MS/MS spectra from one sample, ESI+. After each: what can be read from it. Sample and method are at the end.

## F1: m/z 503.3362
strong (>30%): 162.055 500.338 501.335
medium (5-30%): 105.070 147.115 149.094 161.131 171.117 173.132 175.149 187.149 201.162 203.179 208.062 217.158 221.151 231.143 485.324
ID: Ion formula C30H47O6+; adduct and structure open. Much of the strong signal is not assigned to this ion. RT = 314 s

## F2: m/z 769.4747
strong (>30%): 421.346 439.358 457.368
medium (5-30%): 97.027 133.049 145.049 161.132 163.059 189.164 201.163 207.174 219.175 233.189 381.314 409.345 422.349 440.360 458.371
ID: Likely formula C41H68O13 ([M+H]+, ion C41H69O13+). Class: Prenol lipids. RT = 312 s.
Peaks:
- 97.027 C5H5O2+
- 133.049 C5H9O4+
- 145.049 C6H9O4+
- 161.132 C12H17+
- 189.164 C14H21+
- 201.163 C15H21+
- 207.174 C14H23O+
- 219.175 C15H23O+
- 233.189 C16H25O+
- 381.314 C27H41O+
- 409.345 C29H45O+
- 421.346 C30H45O+
- 457.368 C30H49O3+

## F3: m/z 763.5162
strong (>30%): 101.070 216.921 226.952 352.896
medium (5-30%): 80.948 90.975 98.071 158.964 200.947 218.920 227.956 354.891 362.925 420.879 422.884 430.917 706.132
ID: By mass alone: 101.070 C4H9N2O+, 98.071 C4H8N3+. RT = 657 s

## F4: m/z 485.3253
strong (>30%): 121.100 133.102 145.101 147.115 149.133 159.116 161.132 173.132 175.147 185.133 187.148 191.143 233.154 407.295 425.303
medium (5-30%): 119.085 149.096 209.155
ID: Likely formula C30H44O5 ([M+H]+, ion C30H45O5+). RT = 293 s.
Peaks:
- 119.085 C9H11+
- 121.100 C9H13+
- 133.102 C10H13+
- 145.101 C11H13+
- 149.096 C10H13O+
- 149.133 C11H17+
- 159.116 C12H15+
- 161.132 C12H17+
- 173.132 C13H17+
- 175.147 C13H19+
- 187.148 C14H19+
- 191.143 C13H19O+
- 233.154 C15H21O2+
- 425.303 C28H41O3+ (C2H4O2 lost)

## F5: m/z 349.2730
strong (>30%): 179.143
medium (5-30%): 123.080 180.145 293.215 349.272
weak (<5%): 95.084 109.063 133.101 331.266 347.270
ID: [M+H]+ of C22H36O3; a weak lead is 12,15-Epoxy-13,14-dimethyleicosa-10,12,14-trienoic acid, CCCCCc1oc(C=CCCCCCCCCC(=O)O)c(C)c1C or something close to it. RT = 425 s.
Chance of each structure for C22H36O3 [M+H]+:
- 12,15-Epoxy-13,14-dimethyleicosa-10,12,14-trienoic acid, CCCCCc1oc(C=CCCCCCCCCC(=O)O)c(C)c1C (0.50)
- 10-(4-octylfuran-3-yl)dec-8-enoic acid, CCCCCCCCc1cocc1CC=CCCCCCCC(=O)O (0.04)
- not listed (0.46)
Peaks:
- 123.080 C8H11O+
- 179.143 C12H19O+

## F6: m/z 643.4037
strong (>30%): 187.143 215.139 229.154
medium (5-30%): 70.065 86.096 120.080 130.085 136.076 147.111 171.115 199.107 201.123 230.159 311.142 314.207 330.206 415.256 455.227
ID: Ion formula probably C30H55N6O9+. This spectrum alone may not be enough to confirm it. RT = 208 s.
Peaks:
- 70.065 C4H8N+
- 86.096 C5H12N+
- 120.080 C8H10N+
- 130.085 C6H12NO2+
- 136.076 C8H10NO+
- 171.115 C13H15+
- 187.143 C9H19N2O2+
- 199.107 C9H15N2O3+
- 201.123 C9H17N2O3+
- 215.139 C10H19N2O3+
- 229.154 C11H21N2O3+
- 311.142 C23H19O+
- 314.207 C15H28N3O4+
- 330.206 C20H28NO3+
- 415.256 C21H37NO7+•
- 455.227 C23H35O9+

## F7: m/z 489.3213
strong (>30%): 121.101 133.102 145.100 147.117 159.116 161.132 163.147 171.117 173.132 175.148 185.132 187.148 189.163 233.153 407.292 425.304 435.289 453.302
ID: Likely formula C29H44O6 ([M+H]+, ion C29H45O6+). RT = 322 s.
Chance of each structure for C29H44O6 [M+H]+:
- CC1(C)CCC2(C(=O)O)CCC3=C(CCC4C3(C)CCC3C4(C)CC(O)C(O)C3(C)C(=O)O)C2C1 (0.16)
- not listed (0.84)
Peaks:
- 121.101 C9H13+
- 133.102 C10H13+
- 145.100 C11H13+
- 147.117 C11H15+
- 159.116 C12H15+
- 161.132 C12H17+
- 163.147 C12H19+
- 171.117 C13H15+
- 173.132 C13H17+
- 175.148 C13H19+
- 185.132 C14H17+
- 187.148 C14H19+
- 189.163 C14H21+
- 233.153 C15H21O2+
- 407.292 C28H39O2+ (CH6O4 lost)
- 425.304 C28H41O3+ (CH2O2 + H2O lost)
- 435.289 C29H39O3+ (3 H2O lost)

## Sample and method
Source: Mus musculus
Mass spectrometer: maXis
Study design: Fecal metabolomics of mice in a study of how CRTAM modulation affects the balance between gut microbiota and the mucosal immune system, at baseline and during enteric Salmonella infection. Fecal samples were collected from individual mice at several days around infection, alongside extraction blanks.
Run details: extract: 50% methanol; time: day 10; treatment: Salmonella infection; material: feces; method: C18 reverse phase, positive ESI, Bruker maXis Impact; sex: male; health: healthy
Project: SEED - Mouse Fecal Samples
Accession: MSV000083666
